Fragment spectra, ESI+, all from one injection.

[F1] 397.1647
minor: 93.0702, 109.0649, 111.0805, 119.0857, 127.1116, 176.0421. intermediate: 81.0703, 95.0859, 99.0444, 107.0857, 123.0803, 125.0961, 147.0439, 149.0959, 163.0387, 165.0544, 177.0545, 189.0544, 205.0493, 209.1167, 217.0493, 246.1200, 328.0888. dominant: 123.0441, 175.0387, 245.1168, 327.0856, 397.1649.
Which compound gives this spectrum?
Tentative composition C23H25O6+. Observed at 235 s.
Peaks:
  397.1649 = C23H25O6+ (precursor)
  327.0856 = C18H15O6+
  245.1168 = C15H17O3+
  217.0493 = C12H9O4+
  209.1167 = C12H17O3+
  205.0493 = C11H9O4+
  189.0544 = C11H9O3+
  177.0545 = C10H9O3+
  175.0387 = C10H7O3+
  165.0544 = C9H9O3+
  163.0387 = C9H7O3+
  147.0439 = C9H7O2+
  127.1116 = C8H15O+
  123.0441 = C7H7O2+
  119.0857 = C9H11+
  111.0805 = C7H11O+
  109.0649 = C7H9O+
  107.0857 = C8H11+
  99.0444 = C5H7O2+
  95.0859 = C7H11+
  93.0702 = C7H9+
  81.0703 = C6H9+

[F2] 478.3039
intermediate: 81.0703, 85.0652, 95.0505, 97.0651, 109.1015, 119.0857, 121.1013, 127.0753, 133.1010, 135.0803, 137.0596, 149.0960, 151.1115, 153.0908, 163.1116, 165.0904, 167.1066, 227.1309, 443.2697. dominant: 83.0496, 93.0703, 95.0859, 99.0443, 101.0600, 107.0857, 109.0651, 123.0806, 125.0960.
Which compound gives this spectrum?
Tentative composition C23H44NO9+. Observed at 236 s.
Peaks:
  227.1309 = C15H17NO+•
  167.1066 = C10H15O2+
  165.0904 = C10H13O2+
  163.1116 = C11H15O+
  151.1115 = C10H15O+
  137.0596 = C8H9O2+
  127.0753 = C7H11O2+
  119.0857 = C9H11+
  109.1015 = C8H13+
  109.0651 = C7H9O+
  107.0857 = C8H11+
  101.0600 = C5H9O2+
  99.0443 = C5H7O2+
  97.0651 = C6H9O+
  95.0859 = C7H11+
  93.0703 = C7H9+
  85.0652 = C5H9O+
  83.0496 = C5H7O+
  81.0703 = C6H9+

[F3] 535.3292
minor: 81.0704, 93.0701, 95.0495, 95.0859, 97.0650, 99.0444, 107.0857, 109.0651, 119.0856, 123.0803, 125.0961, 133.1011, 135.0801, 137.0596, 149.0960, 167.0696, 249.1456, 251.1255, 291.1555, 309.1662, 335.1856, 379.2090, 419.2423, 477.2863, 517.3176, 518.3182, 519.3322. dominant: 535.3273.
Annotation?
Losses from the precursor: H2O to 517.3176. Small ions: 119.0856 C9H11+, 109.0651 C7H9O+, 107.0857 C8H11+, 99.0444 C5H7O2+, 97.0650 C6H9O+, 95.0859 C7H11+, 95.0495 C6H7O+, 93.0701 C7H9+, 81.0704 C6H9+. No formula scored well. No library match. Observed at 236 s.

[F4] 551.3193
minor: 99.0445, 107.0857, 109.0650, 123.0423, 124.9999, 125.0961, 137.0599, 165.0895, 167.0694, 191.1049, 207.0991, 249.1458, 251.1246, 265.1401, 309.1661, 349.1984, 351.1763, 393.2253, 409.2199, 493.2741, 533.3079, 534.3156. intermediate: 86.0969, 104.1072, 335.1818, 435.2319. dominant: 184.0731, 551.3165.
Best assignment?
Small ions: 107.0857 C8H11+, 104.1072 C5H14NO+, 86.0969 C5H12N+. Possible markers: 104.1072 (choline). No formula scored well. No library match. Observed at 236 s.

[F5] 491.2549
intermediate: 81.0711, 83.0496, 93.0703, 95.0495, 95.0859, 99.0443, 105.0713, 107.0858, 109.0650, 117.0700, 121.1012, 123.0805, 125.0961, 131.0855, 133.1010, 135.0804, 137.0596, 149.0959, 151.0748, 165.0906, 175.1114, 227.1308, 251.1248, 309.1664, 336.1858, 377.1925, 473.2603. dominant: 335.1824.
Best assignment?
Small ions: 131.0855 C10H11+, 117.0700 C9H9+, 109.0650 C7H9O+, 107.0858 C8H11+, 99.0443 C5H7O2+, 95.0859 C7H11+, 95.0495 C6H7O+, 93.0703 C7H9+, 83.0496 C5H7O+. No formula scored well. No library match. Observed at 236 s.

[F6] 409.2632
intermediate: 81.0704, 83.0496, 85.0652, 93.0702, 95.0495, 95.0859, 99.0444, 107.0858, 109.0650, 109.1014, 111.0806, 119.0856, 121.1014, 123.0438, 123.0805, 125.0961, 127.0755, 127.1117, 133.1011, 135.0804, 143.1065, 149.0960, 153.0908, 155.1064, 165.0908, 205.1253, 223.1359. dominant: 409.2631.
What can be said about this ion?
Small ions: 127.0755 C7H11O2+, 119.0856 C9H11+, 111.0806 C7H11O+, 109.1014 C8H13+, 109.0650 C7H9O+, 107.0858 C8H11+, 99.0444 C5H7O2+, 95.0859 C7H11+, 95.0495 C6H7O+, 93.0702 C7H9+, 85.0652 C5H9O+, 83.0496 C5H7O+, 81.0704 C6H9+. Candidate ion formulas, none certain: C20H41O6S+ (100% of fragment height). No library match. Observed at 236 s.

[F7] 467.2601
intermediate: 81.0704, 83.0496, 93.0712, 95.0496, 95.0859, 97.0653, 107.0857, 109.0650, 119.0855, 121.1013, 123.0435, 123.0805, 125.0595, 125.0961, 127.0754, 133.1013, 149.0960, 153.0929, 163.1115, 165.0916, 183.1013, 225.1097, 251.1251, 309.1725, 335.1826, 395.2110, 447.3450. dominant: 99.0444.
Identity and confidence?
Small ions: 165.0916 C10H13O2+, 127.0754 C7H11O2+, 119.0855 C9H11+, 109.0650 C7H9O+, 107.0857 C8H11+, 99.0444 C5H7O2+, 97.0653 C6H9O+, 95.0859 C7H11+, 95.0496 C6H7O+, 83.0496 C5H7O+, 81.0704 C6H9+. Candidate ion formulas, none certain: C23H40NaO8+ (96% of fragment height). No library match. Observed at 237 s.

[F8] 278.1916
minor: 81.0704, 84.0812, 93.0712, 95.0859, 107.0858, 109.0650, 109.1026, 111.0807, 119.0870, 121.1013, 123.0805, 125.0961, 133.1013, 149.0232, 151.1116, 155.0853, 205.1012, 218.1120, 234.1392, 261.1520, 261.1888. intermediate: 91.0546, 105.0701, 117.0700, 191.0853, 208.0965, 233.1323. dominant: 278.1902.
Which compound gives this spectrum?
Ion formula C20H24N+; adduct and structure open. This scan alone may not settle the call. Observed at 238 s.
Peaks:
  278.1902 = C20H24N+ (precursor)
  234.1392 = C18H18+•
  233.1323 = C18H17+
  205.1012 = C16H13+
  191.0853 = C15H11+
  155.0853 = C12H11+
  117.0700 = C9H9+
  107.0858 = C8H11+
  105.0701 = C8H9+
  95.0859 = C7H11+
  91.0546 = C7H7+
  84.0812 = C5H10N+
  81.0704 = C6H9+

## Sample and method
Listed for the study as a whole: Homo sapiens, environmental samples
Mass spectrometer: Orbitrap (Q-Exactive)
Study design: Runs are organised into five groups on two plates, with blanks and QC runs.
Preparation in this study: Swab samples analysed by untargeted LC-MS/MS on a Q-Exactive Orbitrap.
This injection: material: swab
